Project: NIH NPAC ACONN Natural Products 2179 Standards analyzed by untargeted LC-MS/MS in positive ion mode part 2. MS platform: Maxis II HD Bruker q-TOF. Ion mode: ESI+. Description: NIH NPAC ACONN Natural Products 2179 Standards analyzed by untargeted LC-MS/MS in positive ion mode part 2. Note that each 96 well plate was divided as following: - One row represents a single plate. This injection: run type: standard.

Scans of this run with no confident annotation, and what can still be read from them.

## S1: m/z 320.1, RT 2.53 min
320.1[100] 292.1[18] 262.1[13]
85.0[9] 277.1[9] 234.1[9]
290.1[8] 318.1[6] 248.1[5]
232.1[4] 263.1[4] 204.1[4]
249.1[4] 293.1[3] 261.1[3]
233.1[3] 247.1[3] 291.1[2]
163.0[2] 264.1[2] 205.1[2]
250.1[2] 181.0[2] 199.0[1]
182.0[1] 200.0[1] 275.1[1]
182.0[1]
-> Likely formula C19H14NO4 ([M]+, ion C19H14NO4+).

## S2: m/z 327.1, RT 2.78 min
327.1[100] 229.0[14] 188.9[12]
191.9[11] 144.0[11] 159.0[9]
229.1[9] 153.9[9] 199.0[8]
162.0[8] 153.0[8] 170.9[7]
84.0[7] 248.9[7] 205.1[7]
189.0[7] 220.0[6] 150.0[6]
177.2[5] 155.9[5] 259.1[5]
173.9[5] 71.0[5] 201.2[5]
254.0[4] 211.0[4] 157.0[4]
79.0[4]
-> Tentative composition C16H16NaO6+. This ion alone may not settle the call.

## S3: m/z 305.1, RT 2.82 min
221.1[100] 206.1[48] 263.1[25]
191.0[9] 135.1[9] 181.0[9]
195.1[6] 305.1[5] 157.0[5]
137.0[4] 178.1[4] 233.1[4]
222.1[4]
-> Likely formula C16H16O6 ([M+H]+, ion C16H17O6+). Confidence 0.73.
Ranked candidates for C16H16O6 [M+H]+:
COc1cc(OC)c2c(c1)OC1(C(=O)CC(=O)CC1C)C2=O 41%
none of these 59%

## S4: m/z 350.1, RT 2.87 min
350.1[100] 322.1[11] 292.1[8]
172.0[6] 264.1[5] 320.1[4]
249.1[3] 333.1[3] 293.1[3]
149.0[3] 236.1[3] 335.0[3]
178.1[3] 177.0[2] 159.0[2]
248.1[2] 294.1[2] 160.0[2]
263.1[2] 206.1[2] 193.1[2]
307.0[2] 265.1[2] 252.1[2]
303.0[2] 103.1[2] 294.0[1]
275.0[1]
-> Tentative composition C19H12NO6+. A better scan would help confirm this. Confidence 0.51.

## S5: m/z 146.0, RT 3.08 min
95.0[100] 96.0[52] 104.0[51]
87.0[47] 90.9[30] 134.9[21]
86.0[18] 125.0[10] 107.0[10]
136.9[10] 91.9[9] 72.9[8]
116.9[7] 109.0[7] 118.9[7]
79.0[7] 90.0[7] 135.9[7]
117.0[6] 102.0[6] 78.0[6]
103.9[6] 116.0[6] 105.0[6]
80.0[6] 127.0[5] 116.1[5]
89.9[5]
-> Reads as inorganic or metal-containing ion. A better scan would help confirm this. Confidence 0.78.

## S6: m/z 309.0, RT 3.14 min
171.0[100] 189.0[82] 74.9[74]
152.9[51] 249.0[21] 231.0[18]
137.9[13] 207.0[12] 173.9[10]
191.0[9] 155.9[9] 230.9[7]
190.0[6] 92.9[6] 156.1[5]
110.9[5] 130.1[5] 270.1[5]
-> Reads as inorganic or metal-containing ion. Confidence 0.80.

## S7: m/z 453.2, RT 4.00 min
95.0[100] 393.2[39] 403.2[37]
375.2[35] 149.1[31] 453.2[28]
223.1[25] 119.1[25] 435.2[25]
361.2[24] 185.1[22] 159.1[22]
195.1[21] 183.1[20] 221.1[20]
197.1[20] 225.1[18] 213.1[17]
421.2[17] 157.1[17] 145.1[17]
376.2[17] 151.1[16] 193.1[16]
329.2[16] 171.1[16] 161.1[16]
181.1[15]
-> Tentative composition C27H33O6+. Confidence 0.80.
Ranked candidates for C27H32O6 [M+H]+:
Deoxyandirobin, C=C1C2=CC(=O)OC(c3ccoc3)C2(C)CCC1C1(C)C=CC(=O)C(C)(C)C1CC(=O)OC 22%
C=C1C2=CC(=O)OC(c3ccoc3)C2(C)CCC1C1(C)C(=O)C=CC(C)(C)C1CC(=O)OC 5%
C=C1CC(C2(C)C(=O)C=CC(C)(C)C2CC(=O)OC)CC2(C)C1=CC(=O)OC2c1ccoc1 4%
none of these 69%

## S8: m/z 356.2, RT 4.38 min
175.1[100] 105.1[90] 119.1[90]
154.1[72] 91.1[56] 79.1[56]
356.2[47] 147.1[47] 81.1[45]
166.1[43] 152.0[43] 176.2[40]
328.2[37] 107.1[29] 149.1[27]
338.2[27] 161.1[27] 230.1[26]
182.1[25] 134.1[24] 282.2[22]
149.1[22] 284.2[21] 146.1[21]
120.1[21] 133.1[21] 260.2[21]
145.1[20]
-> Tentative composition C22H30NO3+. Confidence 0.86.

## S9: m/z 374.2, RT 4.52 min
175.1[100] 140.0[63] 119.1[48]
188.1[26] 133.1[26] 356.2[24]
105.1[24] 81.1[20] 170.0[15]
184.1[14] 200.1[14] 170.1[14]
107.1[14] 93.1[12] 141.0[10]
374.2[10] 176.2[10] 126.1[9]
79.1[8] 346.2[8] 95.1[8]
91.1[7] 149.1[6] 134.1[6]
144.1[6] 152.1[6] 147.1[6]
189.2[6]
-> Likely Equisetin, CC=CC1C=CC2CC(C)CCC2C1(C)C(O)=C1C(=O)C(CO)N(C)C1=O (C22H31NO4, [M+H]+). Confidence 0.71.
Ranked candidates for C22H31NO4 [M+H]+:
Equisetin, CC=CC1C=CC2CC(C)CCC2C1(C)C(O)=C1C(=O)C(CO)N(C)C1=O 71%
Paecilosetin, CC=CC1C=CC2CC(C)CCC2C1(C)C(O)=C1C(=O)NC(C(C)O)C1=O 10%
none of these 19%

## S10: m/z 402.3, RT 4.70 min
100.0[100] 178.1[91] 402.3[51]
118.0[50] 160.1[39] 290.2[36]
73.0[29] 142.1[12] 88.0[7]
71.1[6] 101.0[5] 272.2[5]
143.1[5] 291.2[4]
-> [M+H]+ of C22H43NO5; best candidate, uncertain: CCCCC(CC)COC(=O)CCN(O)CCC(=O)OCC(CC)CCCC. Confidence 0.66.
Ranked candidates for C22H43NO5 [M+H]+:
CCCCC(CC)COC(=O)CCN(O)CCC(=O)OCC(CC)CCCC 66%
none of these 34%

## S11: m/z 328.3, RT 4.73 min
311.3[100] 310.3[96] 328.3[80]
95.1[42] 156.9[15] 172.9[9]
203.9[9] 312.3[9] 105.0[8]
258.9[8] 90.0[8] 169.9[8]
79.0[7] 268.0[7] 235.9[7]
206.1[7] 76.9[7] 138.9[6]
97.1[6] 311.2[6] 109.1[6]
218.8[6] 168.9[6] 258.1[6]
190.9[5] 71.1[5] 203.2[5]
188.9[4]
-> Tentatively NAE 18:0, CCCCCCCCCCCCCCCCCC(=O)NCCO or a related isomer (C20H41NO2, [M+H]+). Confidence 0.56.
Ranked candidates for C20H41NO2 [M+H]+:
NAE 18:0, CCCCCCCCCCCCCCCCCC(=O)NCCO 56%
none of these 44%

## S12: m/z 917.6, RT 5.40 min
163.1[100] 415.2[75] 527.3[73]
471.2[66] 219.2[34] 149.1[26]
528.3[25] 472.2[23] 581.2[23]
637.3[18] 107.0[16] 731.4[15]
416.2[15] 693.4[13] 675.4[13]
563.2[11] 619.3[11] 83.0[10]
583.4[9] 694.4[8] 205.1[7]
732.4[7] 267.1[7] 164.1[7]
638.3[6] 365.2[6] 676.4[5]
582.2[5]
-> Likely CC(C)(C)c1cc(CCC(=O)OCC(CO)(COC(=O)CCc2cc(C(C)(C)C)c(O)c(C(C)(C)C)c2)COC(=O)CCc2cc(C(C)(C)C)c(O)c(C(C)(C)C)c2)cc(C(C)(C)C)c1O (C56H84O10, [M+H]+). Confidence 0.71.
Ranked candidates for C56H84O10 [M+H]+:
CC(C)(C)c1cc(CCC(=O)OCC(CO)(COC(=O)CCc2cc(C(C)(C)C)c(O)c(C(C)(C)C)c2)COC(=O)CCc2cc(C(C)(C)C)c(O)c(C(C)(C)C)c2)cc(C(C)(C)C)c1O 71%
none of these 29%

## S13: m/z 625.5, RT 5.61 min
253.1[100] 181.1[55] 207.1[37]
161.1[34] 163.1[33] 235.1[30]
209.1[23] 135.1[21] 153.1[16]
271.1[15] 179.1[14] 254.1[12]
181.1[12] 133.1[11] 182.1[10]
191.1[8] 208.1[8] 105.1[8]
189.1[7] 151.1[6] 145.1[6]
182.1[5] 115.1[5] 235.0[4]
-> Tentative composition C36H65O8+. Confidence 0.59.

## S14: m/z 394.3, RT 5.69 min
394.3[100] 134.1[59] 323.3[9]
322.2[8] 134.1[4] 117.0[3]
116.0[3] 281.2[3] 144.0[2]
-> Likely DODPA, CC(C)(C)CC(C)(C)c1ccc(Nc2ccc(C(C)(C)CC(C)(C)C)cc2)cc1 (C28H43N, [M+H]+). Class: Benzene and substituted derivatives. Confidence 0.79.
Ranked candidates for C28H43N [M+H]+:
DODPA, CC(C)(C)CC(C)(C)c1ccc(Nc2ccc(C(C)(C)CC(C)(C)C)cc2)cc1 79%
CCC(C)CC(C)(C)c1ccc(Nc2ccc(C(C)(C)CC(C)(C)C)cc2)cc1 6%
none of these 15%

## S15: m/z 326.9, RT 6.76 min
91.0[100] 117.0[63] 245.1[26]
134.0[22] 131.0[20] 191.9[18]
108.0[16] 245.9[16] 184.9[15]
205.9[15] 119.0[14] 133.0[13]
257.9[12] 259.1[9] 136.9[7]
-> Reads as salt cluster ion (C2H6O6Cl2Na4K+). A better scan would help confirm this. Confidence 0.94.

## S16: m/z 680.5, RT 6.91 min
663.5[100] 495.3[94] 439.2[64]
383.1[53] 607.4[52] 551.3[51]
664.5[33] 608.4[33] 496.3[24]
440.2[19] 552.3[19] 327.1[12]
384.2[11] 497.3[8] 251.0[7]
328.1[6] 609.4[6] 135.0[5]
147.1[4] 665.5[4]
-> Likely Tris(2,4-di-tert-butylphenyl)phosphate, CC(C)(C)c1ccc(OP(=O)(Oc2ccc(C(C)(C)C)cc2C(C)(C)C)Oc2ccc(C(C)(C)C)cc2C(C)(C)C)c(C(C)(C)C)c1 (C42H63O4P, [M+NH4]+). Class: Organic phosphoric acids and derivatives. Confidence 0.84.
Ranked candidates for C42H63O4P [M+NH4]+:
Tris(2,4-di-tert-butylphenyl)phosphate, CC(C)(C)c1ccc(OP(=O)(Oc2ccc(C(C)(C)C)cc2C(C)(C)C)Oc2ccc(C(C)(C)C)cc2C(C)(C)C)c(C(C)(C)C)c1 84%
none of these 16%

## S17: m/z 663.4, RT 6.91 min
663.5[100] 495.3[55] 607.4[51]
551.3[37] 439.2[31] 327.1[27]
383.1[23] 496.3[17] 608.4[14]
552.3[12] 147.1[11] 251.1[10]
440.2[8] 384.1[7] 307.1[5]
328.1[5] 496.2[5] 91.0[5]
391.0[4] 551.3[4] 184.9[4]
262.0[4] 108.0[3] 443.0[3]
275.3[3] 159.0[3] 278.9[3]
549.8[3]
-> Likely Tris(2,4-di-tert-butylphenyl)phosphate, CC(C)(C)c1ccc(OP(=O)(Oc2ccc(C(C)(C)C)cc2C(C)(C)C)Oc2ccc(C(C)(C)C)cc2C(C)(C)C)c(C(C)(C)C)c1 (C42H63O4P, [M+H]+). Class: Organic phosphoric acids and derivatives. Confidence 0.80.
Ranked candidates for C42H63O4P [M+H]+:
Tris(2,4-di-tert-butylphenyl)phosphate, CC(C)(C)c1ccc(OP(=O)(Oc2ccc(C(C)(C)C)cc2C(C)(C)C)Oc2ccc(C(C)(C)C)cc2C(C)(C)C)c(C(C)(C)C)c1 80%
none of these 20%

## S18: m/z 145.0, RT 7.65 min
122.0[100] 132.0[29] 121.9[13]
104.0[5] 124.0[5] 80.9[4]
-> Reads as inorganic or metal-containing ion. Confidence 0.80.

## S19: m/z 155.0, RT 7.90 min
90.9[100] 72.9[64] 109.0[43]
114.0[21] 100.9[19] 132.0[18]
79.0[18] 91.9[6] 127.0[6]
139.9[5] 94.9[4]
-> Reads as inorganic or metal-containing ion. Confidence 0.80.

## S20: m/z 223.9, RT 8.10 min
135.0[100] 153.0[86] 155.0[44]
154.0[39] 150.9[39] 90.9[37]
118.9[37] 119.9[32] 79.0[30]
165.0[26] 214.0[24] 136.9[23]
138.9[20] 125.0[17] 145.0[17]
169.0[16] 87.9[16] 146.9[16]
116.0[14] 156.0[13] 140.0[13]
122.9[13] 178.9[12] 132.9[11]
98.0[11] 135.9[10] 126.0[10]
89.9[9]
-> Reads as inorganic or metal-containing ion. A better scan would help confirm this. Confidence 0.64.
